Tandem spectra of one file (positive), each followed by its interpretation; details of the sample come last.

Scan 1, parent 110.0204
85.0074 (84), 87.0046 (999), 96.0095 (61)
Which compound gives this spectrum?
Likely magnesium adduct ion: MgC2H4N3O+. Observed at 7.8 min.

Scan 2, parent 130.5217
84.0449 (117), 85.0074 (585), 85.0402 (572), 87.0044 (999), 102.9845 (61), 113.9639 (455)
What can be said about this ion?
No confident match or formula. Observed at 7.9 min.

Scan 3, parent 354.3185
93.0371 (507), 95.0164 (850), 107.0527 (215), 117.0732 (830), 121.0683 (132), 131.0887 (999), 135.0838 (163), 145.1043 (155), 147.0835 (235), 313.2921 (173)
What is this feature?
No annotation. Observed at 7.9 min.

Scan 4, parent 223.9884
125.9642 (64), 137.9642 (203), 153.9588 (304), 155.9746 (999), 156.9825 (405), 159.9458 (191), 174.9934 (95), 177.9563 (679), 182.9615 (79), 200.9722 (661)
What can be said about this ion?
Reads as inorganic or metal-containing ion. Observed at 7.9 min.

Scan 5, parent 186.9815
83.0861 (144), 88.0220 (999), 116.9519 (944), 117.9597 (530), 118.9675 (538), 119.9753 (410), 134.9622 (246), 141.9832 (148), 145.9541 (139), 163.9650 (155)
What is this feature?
Reads as inorganic or metal-containing ion. Observed at 7.9 min.

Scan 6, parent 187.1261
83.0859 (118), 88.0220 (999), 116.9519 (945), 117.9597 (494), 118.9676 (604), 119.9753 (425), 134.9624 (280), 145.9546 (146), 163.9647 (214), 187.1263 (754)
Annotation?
Tentatively 3-cyclohexyl-1,1-dimethylthiourea, CN(C)C(=S)NC1CCCCC1 (C9H18N2S, [M+H]+). Some main peaks are unassigned, so the spectrum may be mixed. Observed at 7.9 min.

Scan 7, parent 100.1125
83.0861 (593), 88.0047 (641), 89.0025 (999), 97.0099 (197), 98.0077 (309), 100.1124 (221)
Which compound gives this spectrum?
Best ion formula, uncertain: C6H14N+. Some main peaks are unassigned, so the spectrum may be mixed. Observed at 7.9 min.

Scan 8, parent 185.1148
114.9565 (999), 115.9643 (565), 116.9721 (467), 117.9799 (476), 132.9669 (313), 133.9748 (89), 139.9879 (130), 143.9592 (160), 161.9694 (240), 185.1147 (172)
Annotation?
Reads as inorganic or metal-containing ion. Observed at 7.9 min.

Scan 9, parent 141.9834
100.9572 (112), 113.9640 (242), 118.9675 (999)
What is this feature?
Reads as inorganic or metal-containing ion. Observed at 7.9 min.

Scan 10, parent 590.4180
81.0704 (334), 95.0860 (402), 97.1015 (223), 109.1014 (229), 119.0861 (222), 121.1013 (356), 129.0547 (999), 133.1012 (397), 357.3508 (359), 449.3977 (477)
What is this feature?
C31H61NO7P+; most likely C31H60NO7P as [M+H]+. No structure assigned. Observed at 7.9 min.
Assigned peaks: 81.0704: C6H9+ | 95.0860: C7H11+ | 97.1015: C7H13+ | 109.1014: C8H13+ | 119.0861: C9H11+ | 121.1013: C9H13+ | 129.0547: C6H9O3+ | 133.1012: C10H13+

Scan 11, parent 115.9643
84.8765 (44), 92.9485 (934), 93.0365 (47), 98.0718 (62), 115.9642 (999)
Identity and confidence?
Reads as inorganic or metal-containing ion. Observed at 7.9 min.

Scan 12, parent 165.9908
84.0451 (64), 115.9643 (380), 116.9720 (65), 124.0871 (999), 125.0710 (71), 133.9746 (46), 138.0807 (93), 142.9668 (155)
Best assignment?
Not annotated. Observed at 7.9 min.

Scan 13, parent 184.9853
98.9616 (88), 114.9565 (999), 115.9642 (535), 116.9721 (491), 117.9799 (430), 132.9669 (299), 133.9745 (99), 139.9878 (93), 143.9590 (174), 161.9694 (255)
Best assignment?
Reads as inorganic or metal-containing ion. Observed at 7.9 min.

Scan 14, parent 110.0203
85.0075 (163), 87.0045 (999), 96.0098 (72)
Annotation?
Likely magnesium adduct ion: MgC2H4N3O+. Observed at 7.9 min.

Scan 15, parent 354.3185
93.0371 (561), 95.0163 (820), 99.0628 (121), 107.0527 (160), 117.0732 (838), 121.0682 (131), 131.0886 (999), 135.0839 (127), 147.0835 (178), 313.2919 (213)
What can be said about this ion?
Unassigned. Observed at 8.0 min.

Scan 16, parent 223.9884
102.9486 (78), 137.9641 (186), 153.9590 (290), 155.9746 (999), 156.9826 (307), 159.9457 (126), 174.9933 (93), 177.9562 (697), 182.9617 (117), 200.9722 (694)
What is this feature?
Reads as inorganic or metal-containing ion. Observed at 8.0 min.

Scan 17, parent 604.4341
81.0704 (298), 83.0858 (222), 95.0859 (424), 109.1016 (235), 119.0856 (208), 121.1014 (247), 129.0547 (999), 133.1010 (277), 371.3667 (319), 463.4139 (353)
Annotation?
Best ion formula, uncertain: C32H63NO7P+. Observed at 8.0 min.
Assigned peaks: 81.0704: C6H9+ | 83.0858: C6H11+ | 95.0859: C7H11+ | 109.1016: C8H13+ | 119.0856: C9H11+ | 121.1014: C9H13+ | 129.0547: C6H9O3+ | 133.1010: C10H13+ | 371.3667: C27H47+ | 463.4139: C30H55O3+

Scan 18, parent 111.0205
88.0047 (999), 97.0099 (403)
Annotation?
Best ion formula, uncertain: C2H8O3P+. A better scan would help confirm this. Some main peaks are unassigned, so the spectrum may be mixed. Observed at 8.0 min.

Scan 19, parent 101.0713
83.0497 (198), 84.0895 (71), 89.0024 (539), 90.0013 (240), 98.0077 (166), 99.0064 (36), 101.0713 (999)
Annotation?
Best ion formula, uncertain: C4H9N2O+. This spectrum alone may not be enough to confirm it. Some main peaks are unassigned, so the spectrum may be mixed. Observed at 8.0 min.

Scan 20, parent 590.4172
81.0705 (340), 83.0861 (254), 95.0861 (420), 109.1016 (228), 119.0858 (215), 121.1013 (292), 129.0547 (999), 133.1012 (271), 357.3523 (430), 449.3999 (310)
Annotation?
Best ion formula, uncertain: C31H61NO7P+. Observed at 8.0 min.
Assigned peaks: 81.0705: C6H9+ | 83.0861: C6H11+ | 95.0861: C7H11+ | 109.1016: C8H13+ | 119.0858: C9H11+ | 121.1013: C9H13+ | 129.0547: C6H9O3+ | 133.1012: C10H13+ | 357.3523: C26H45+ | 449.3999: C29H53O3+

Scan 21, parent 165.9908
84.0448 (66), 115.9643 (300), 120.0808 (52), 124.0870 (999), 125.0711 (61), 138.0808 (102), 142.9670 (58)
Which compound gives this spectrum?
Unassigned. Observed at 8.0 min.

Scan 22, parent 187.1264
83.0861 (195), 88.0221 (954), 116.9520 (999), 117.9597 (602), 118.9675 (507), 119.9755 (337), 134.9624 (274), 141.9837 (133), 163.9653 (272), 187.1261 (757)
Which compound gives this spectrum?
Best ion formula, uncertain: C9H19N2S+. Some main peaks are unassigned, so the spectrum may be mixed. Observed at 8.0 min.

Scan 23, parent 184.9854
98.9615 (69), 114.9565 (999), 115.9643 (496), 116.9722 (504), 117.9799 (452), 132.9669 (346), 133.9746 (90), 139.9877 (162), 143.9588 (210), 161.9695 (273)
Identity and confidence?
Reads as inorganic or metal-containing ion. Observed at 8.0 min.

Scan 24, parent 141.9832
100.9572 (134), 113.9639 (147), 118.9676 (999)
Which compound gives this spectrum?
Reads as inorganic or metal-containing ion. Observed at 8.0 min.

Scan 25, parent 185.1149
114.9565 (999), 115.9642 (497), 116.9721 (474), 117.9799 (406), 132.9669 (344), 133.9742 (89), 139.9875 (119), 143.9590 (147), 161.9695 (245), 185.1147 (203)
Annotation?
Reads as inorganic or metal-containing ion. Observed at 8.0 min.

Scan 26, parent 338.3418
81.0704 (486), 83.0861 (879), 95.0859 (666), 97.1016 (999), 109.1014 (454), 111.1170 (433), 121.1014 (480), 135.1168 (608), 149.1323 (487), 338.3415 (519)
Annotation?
C22H44NO+; most likely C22H43NO as [M+H]+. No structure assigned. Observed at 8.1 min.
Assigned peaks: 81.0704: C6H9+ | 83.0861: C6H11+ | 95.0859: C7H11+ | 97.1016: C7H13+ | 109.1014: C8H13+ | 111.1170: C8H15+ | 121.1014: C9H13+ | 135.1168: C10H15+ | 149.1323: C11H17+ | 338.3415: precursor

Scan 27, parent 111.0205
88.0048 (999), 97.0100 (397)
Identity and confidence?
Best ion formula, uncertain: C2H8O3P+. A better scan would help confirm this. Some main peaks are unassigned, so the spectrum may be mixed. Observed at 8.1 min.

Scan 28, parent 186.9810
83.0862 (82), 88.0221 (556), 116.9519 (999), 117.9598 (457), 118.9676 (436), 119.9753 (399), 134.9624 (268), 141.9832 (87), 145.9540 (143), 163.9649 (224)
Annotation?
Reads as inorganic or metal-containing ion. Observed at 8.1 min.

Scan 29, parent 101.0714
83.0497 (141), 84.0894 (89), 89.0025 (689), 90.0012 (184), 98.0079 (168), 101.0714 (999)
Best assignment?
Best ion formula, uncertain: C4H9N2O+. This spectrum alone may not be enough to confirm it. Observed at 8.1 min.

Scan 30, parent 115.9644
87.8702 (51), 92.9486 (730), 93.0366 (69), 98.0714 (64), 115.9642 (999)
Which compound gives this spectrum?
Reads as inorganic or metal-containing ion. Observed at 8.1 min.

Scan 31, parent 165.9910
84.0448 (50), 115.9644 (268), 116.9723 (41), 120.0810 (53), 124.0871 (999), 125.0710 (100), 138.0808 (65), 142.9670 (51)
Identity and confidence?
Unknown. Observed at 8.1 min.

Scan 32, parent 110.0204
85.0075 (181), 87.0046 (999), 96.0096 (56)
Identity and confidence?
Likely magnesium adduct ion: MgC2H4N3O+. A better scan would help confirm this. Observed at 8.1 min.

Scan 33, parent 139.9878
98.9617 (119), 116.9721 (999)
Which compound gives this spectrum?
Reads as inorganic or metal-containing ion. Observed at 8.1 min.

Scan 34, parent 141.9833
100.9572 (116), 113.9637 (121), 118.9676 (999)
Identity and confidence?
Reads as inorganic or metal-containing ion. A better scan would help confirm this. Observed at 8.1 min.

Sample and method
Organism or sample type: Streptomyces albus
Acquired on: Q Exactive
Preparation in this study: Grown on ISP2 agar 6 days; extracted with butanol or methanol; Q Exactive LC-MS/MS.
Study design: Streptomyces albus J1074 was grown on ISP2 agar for 6 days and extracted with butanol and methanol. An uninoculated ISP2 agar extract serves as the medium blank for metabolite profiling.
This injection: medium: ISP2 agar; time: 6 days; strain: J1074
Project: Streptomyces albus J1074
Repository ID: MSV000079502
